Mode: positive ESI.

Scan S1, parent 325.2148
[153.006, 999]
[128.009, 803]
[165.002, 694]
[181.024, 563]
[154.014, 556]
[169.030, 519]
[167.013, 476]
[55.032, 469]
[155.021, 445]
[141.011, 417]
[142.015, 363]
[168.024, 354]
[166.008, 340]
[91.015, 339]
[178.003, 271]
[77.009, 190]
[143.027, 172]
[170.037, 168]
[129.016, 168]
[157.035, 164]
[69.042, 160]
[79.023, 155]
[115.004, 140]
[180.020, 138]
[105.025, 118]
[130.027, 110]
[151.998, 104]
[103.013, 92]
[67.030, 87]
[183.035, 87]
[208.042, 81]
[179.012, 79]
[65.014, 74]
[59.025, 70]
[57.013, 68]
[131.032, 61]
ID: The ion is C22H29O2+. A better scan would help confirm this. Much of the strong signal is not assigned to this ion. Retention time: 95 s.

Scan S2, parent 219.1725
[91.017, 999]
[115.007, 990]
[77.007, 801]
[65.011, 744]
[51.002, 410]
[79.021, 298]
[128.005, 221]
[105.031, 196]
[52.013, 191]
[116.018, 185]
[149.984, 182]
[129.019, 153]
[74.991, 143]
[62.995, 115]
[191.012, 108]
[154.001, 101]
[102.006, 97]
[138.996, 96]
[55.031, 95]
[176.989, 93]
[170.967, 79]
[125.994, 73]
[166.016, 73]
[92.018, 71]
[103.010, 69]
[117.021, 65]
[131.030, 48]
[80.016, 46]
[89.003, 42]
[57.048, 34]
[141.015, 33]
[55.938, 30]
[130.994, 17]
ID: The ion is C15H23O+. A better scan would help confirm this. Much of the strong signal is not assigned to this ion. Retention time: 105 s.

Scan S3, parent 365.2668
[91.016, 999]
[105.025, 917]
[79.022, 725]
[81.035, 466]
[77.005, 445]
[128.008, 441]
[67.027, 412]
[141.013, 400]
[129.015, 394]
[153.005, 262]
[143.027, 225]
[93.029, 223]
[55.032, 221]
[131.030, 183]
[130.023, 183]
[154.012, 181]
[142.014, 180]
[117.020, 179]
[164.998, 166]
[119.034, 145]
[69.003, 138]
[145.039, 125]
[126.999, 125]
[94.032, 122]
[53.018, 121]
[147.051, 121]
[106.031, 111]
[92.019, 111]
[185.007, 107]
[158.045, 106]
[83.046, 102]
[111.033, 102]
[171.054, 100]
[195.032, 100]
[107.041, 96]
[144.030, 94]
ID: The ion is C22H37O4+. A better scan would help confirm this. Much of the strong signal is not assigned to this ion. Retention time: 98 s.

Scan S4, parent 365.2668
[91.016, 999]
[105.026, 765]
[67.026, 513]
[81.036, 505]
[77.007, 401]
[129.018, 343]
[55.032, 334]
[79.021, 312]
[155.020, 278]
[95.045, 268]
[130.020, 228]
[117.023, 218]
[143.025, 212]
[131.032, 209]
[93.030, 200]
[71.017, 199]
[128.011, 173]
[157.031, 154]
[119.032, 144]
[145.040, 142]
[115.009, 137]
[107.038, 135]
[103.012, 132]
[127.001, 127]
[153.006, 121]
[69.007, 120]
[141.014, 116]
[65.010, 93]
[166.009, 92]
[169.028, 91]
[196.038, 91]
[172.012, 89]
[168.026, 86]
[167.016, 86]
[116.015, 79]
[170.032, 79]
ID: The ion is C22H37O4+. A better scan would help confirm this. Much of the strong signal is not assigned to this ion. Retention time: 98 s.

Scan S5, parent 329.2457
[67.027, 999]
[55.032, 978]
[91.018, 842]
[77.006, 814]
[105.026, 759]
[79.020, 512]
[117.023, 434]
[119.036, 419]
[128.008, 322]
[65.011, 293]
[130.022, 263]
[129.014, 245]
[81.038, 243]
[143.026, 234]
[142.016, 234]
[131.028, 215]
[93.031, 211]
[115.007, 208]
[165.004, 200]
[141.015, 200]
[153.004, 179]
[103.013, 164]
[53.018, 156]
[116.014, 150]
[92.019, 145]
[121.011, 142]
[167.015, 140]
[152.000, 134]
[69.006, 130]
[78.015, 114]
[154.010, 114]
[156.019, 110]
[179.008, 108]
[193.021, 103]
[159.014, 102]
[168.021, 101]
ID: The ion is C22H33O2+. A better scan would help confirm this. Much of the strong signal is not assigned to this ion. Retention time: 98 s.

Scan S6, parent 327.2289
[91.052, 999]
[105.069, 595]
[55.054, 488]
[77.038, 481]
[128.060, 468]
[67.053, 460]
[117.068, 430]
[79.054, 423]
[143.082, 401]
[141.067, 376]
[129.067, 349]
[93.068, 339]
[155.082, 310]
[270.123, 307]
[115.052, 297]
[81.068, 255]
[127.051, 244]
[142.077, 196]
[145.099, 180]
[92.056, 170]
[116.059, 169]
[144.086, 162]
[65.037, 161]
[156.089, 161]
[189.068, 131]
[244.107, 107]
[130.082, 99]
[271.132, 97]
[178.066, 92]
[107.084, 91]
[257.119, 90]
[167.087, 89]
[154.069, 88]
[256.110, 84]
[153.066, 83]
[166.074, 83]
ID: C22H31O2+; most likely C22H30O2 as [M+H]+. No structure assigned. A better scan would help confirm this. (p = 0.79). Retention time: 100 s.
Assigned peaks: 145.099 C11H13+ | 117.068 C9H9+ | 107.084 C8H11+ | 105.069 C8H9+ | 91.052 C7H7+ | 81.068 C6H9+ | 79.054 C6H7+ | 77.038 C6H5+ | 67.053 C5H7+ | 65.037 C5H5+ | 55.054 C4H7+

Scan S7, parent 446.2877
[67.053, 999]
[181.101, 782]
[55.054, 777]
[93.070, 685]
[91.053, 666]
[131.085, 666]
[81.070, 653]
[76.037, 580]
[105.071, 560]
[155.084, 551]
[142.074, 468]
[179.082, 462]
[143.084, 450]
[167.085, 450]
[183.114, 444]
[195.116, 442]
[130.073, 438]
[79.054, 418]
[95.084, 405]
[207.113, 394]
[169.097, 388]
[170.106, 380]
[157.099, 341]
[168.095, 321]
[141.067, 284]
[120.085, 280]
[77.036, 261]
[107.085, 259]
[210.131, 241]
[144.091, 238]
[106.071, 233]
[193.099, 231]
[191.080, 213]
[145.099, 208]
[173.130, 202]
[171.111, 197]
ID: Ion formula probably C26H40NO5+. A better scan would help confirm this. (p = 0.82). Retention time: 93 s.
Assigned peaks: 210.131 C8H20NO5+ | 195.116 C15H15+ | 181.101 C14H13+ | 173.130 C13H17+ | 167.085 C13H11+ | 155.084 C12H11+ | 143.084 C11H11+ | 131.085 C10H11+ | 107.085 C8H11+ | 105.071 C8H9+ | 95.084 C7H11+ | 93.070 C7H9+ | 91.053 C7H7+ | 81.070 C6H9+ | 79.054 C6H7+ | 67.053 C5H7+ | 55.054 C4H7+

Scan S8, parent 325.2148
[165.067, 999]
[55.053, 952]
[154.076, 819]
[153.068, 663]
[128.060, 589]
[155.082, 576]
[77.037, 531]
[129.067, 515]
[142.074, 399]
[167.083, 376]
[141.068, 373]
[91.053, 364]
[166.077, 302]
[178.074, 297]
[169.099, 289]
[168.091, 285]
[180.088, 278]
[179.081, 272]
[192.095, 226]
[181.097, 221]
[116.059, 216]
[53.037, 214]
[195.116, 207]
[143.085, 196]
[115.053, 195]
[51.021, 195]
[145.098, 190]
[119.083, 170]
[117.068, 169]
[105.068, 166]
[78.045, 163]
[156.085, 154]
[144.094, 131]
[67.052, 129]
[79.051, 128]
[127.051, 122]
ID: The ion is C22H29O2+. Much of the strong signal is not assigned to this ion. Retention time: 96 s.

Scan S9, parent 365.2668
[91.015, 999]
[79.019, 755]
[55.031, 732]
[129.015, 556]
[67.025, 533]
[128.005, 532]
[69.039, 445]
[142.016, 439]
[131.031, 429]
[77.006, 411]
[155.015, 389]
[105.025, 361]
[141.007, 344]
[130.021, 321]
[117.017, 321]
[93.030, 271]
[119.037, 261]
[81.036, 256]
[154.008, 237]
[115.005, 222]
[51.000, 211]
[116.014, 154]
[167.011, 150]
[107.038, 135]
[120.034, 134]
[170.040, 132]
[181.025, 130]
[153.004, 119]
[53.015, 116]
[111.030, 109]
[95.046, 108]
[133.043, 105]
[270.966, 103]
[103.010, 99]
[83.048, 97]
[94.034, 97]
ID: The ion is C22H37O4+. A better scan would help confirm this. Much of the strong signal is not assigned to this ion. Retention time: 97 s.

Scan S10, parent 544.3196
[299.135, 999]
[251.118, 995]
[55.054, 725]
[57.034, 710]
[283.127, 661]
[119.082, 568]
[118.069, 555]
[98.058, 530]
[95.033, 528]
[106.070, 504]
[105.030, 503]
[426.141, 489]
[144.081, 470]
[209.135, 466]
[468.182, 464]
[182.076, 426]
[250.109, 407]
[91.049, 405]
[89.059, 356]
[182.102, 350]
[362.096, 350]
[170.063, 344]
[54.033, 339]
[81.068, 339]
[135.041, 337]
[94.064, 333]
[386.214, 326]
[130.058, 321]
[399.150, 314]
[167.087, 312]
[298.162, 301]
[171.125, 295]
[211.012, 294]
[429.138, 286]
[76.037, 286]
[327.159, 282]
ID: Fragments with one fitting formula: 144.081 C10H10N+, 89.059 C4H9O2+, 57.034 C3H5O+, 55.054 C4H7+, 54.033 C3H4N+. Possible markers: 89.059 (polyethylene glycol unit). No confident formula. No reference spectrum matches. Retention time: 103 s.

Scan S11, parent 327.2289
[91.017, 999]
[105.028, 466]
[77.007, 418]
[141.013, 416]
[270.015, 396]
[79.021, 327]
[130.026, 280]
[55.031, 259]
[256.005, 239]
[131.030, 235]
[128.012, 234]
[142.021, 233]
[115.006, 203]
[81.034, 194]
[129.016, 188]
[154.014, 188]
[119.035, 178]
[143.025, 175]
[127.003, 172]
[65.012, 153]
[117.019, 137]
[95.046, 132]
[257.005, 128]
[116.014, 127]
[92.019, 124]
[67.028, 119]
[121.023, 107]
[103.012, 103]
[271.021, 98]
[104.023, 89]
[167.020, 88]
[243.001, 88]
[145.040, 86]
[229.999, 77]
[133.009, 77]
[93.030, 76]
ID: Ion formula probably C22H31O2+. A better scan would help confirm this. Much of the strong signal is not assigned to this ion. Retention time: 101 s.

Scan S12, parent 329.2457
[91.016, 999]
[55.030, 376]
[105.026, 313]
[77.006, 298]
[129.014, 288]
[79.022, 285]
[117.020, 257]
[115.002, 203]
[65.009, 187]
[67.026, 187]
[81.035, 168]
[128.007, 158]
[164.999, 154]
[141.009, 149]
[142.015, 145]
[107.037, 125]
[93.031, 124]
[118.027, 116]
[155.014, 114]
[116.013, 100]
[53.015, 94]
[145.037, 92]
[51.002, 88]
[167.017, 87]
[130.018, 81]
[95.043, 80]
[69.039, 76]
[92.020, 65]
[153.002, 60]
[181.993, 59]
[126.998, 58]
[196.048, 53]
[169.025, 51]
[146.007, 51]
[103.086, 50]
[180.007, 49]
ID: The ion is C22H33O2+. A better scan would help confirm this. Much of the strong signal is not assigned to this ion. Retention time: 97 s.

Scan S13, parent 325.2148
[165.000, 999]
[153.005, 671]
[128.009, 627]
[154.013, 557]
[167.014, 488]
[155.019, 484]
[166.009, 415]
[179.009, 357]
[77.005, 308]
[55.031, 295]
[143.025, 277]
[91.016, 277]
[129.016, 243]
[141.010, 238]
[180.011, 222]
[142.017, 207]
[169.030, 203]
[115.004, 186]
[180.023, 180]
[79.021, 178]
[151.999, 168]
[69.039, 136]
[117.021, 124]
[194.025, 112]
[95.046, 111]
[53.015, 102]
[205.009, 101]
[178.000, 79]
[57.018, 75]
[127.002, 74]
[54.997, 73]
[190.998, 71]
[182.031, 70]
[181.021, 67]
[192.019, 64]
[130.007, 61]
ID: The ion is C22H29O2+. A better scan would help confirm this. Much of the strong signal is not assigned to this ion. Retention time: 94 s.

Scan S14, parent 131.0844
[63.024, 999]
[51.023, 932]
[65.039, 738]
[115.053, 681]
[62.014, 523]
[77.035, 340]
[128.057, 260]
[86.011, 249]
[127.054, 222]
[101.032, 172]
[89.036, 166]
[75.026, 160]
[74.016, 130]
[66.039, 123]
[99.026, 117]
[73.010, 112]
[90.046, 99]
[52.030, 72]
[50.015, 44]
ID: Ion formula probably C10H11+. (p = 0.85). Retention time: 91 s.
Assigned peaks: 115.053 C9H7+ (CH4 lost) | 65.039 C5H5+ (C5H6 lost) | 63.024 C5H3+ (C5H8 lost) | 51.023 C4H3+ (C6H8 lost)

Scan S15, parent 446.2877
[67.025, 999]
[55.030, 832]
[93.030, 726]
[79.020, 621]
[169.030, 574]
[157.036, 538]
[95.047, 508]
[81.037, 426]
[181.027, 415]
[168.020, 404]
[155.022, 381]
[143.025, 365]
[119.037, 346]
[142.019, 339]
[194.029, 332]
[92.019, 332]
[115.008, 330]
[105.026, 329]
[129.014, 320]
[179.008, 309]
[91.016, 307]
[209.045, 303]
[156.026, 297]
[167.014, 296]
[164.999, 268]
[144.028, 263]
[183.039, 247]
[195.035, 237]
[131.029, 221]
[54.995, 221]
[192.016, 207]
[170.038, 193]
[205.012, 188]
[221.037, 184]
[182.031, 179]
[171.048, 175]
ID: Ion formula probably C26H40NO5+. A better scan would help confirm this. Much of the strong signal is not assigned to this ion. Retention time: 93 s.

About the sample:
Source: Antarctic bacteria
Acquired on: Agilent QTOF
Preparation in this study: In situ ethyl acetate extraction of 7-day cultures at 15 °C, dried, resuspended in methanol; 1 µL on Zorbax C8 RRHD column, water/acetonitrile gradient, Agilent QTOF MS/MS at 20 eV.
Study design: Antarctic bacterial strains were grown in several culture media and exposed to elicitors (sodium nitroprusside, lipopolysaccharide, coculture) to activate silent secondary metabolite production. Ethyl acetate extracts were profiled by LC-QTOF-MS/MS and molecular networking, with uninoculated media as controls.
Medium: CGA
Study: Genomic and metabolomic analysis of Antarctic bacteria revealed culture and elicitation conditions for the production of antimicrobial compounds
Tags: Metabolome, Antarctic, Bacteria
Repository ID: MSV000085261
